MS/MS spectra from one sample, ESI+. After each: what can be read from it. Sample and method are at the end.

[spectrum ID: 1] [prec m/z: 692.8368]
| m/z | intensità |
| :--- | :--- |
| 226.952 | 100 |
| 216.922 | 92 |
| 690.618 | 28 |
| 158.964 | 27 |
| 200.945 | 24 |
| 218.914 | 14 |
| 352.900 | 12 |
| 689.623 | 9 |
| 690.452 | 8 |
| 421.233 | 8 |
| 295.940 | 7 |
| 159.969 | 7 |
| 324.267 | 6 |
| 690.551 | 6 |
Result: Reads as inorganic or metal-containing ion. Retention 729 s.

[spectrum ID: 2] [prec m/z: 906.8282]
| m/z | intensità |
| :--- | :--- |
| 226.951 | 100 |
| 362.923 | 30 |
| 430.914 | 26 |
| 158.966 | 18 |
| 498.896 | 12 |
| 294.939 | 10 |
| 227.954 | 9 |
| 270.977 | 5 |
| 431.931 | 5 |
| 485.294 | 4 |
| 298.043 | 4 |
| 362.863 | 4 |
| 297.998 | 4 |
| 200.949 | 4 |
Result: Probably not a sample metabolite as such: salt cluster ion, C13H13O26Na14+. Retention 720 s.

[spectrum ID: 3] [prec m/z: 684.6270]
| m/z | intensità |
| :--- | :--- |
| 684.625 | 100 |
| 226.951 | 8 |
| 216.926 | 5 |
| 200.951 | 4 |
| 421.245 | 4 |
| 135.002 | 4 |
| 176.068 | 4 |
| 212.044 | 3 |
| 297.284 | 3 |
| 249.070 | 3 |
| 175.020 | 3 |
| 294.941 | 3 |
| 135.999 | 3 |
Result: Ion formula probably C43H83NNaO3+. This ion alone may not settle the call. Retention 725 s.

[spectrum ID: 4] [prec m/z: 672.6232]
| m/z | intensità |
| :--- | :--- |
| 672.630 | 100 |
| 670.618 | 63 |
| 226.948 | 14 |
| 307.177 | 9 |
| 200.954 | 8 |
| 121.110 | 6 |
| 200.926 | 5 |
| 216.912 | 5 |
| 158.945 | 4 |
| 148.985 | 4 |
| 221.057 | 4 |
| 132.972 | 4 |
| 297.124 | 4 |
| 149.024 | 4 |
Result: Reads as inorganic or metal-containing ion. This scan alone may not settle the call. Retention 720 s.

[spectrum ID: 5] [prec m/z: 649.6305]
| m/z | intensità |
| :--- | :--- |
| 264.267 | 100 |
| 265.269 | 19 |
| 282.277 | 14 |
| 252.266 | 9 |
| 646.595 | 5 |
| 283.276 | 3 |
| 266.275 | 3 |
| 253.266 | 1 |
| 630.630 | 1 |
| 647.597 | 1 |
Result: Tentatively the lipid Cer 42:2;O2 (C42H81NO3, [M+H]+). The selected precursor is its M+1 isotope peak. Retention 692 s.

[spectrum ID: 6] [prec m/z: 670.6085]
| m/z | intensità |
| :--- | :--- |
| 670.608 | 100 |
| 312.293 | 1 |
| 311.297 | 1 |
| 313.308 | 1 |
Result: Ion formula probably C44H80NO3+. This scan alone may not settle the call. Retention 687 s.

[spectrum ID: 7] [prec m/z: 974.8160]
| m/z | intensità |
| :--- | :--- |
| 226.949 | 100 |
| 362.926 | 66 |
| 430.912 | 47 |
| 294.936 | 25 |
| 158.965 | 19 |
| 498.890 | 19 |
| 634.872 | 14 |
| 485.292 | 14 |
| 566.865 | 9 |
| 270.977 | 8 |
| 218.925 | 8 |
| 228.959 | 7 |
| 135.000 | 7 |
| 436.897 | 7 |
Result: Ion formula probably C63H108NO6+. This scan alone may not settle the call. Some main peaks are unassigned, so the spectrum may be mixed. Retention 716 s.

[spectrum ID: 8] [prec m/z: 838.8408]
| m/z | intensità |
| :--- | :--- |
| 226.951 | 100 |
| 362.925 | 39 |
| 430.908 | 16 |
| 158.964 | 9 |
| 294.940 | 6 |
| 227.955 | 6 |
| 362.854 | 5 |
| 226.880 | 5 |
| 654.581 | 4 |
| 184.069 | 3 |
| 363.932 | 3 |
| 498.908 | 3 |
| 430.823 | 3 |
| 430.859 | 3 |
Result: Probably not a sample metabolite as such: salt cluster ion, C12H8O20F6Na11+. Retention 738 s.

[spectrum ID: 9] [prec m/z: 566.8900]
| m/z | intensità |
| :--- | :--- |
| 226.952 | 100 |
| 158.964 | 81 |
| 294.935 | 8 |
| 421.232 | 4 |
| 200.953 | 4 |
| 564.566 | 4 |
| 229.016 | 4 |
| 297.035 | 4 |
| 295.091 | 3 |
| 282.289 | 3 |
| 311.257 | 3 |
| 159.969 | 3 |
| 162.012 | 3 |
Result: Reads as inorganic or metal-containing ion. Retention 707 s.

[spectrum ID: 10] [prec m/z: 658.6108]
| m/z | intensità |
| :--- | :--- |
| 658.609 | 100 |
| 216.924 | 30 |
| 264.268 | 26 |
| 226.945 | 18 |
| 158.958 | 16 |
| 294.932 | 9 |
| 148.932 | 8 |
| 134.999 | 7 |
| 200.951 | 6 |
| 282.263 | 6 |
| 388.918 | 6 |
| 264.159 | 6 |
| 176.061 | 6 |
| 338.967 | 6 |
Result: Ion formula probably C43H80NO3+. This scan alone may not settle the call. Retention 727 s.

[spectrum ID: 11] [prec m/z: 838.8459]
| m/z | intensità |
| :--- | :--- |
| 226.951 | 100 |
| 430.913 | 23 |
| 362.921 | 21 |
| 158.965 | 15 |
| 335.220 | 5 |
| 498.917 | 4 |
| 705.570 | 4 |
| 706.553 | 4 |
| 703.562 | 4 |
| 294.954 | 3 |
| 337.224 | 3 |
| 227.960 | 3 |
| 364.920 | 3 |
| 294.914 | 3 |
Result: Probably not a sample metabolite as such: salt cluster ion, C12H8O20F6Na11+. Retention 710 s.

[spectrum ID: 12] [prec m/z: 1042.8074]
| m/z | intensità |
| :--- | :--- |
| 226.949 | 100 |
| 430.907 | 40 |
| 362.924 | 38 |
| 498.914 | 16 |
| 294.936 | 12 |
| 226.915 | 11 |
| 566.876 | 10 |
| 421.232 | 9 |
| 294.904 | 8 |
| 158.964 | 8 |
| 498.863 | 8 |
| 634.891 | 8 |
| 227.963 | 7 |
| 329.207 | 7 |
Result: Ion formula probably C64H109NNaO8+. This ion alone may not settle the call. Some main peaks are unassigned, so the spectrum may be mixed. Retention 721 s.

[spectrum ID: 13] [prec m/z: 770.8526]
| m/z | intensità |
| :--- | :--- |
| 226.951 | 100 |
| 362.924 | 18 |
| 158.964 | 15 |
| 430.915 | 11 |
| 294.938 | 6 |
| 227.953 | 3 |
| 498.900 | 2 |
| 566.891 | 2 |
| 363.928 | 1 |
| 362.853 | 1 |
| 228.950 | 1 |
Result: Probably not a sample metabolite as such: salt cluster ion, C11H7O18F6Na10+. This scan alone may not settle the call. Retention 733 s.

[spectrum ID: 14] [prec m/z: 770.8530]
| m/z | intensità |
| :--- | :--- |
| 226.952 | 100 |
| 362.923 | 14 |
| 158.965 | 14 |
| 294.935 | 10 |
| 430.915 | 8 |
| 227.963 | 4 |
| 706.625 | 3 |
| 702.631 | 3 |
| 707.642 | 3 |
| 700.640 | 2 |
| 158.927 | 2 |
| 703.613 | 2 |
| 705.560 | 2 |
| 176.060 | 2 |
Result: Probably not a sample metabolite as such: salt cluster ion, C11H7O18F6Na10+. Retention 685 s.

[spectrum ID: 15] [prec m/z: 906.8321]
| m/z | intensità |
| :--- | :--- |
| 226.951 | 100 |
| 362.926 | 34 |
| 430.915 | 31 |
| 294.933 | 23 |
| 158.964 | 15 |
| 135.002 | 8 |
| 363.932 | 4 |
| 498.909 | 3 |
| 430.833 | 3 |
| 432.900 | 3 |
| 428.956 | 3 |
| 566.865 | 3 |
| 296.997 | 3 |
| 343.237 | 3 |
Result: Probably not a sample metabolite as such: salt cluster ion, C13H9O22F6Na12+. This scan alone may not settle the call. Retention 683 s.

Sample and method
Source given for the study: animalia
MS platform: maXis
Preparation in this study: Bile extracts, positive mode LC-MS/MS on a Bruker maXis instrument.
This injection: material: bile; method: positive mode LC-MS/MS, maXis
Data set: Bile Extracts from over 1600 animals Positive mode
Tags: Bile Acids, Animals, Bile Salts
